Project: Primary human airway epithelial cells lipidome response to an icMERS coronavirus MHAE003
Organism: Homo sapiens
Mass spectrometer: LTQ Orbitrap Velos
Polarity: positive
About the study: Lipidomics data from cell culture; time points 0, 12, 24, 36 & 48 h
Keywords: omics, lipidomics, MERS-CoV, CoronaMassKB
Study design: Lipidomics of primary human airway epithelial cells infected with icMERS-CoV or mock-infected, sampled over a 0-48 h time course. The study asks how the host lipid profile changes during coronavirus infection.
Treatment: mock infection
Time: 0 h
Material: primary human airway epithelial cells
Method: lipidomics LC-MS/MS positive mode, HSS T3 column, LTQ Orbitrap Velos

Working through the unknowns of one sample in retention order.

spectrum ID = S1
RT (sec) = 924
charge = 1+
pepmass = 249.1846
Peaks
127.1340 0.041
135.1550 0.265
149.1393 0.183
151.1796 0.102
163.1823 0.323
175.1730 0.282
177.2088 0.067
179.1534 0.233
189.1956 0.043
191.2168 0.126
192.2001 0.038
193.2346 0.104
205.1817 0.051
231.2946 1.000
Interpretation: The ion is C16H25O2+. This scan alone may not settle the call. Much of the strong signal is not assigned to this ion.

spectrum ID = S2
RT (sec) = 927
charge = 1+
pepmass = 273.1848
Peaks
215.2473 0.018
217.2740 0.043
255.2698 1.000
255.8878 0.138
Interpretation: Best ion formula, uncertain: C18H25O2+. This ion alone may not settle the call. Much of the strong signal is not assigned to this ion.

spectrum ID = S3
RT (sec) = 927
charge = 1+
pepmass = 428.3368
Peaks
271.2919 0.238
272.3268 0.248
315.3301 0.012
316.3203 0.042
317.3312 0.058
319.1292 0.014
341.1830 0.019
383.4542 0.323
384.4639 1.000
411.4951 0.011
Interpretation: The ion is C24H46NO5+. This scan alone may not settle the call. Much of the strong signal is not assigned to this ion.
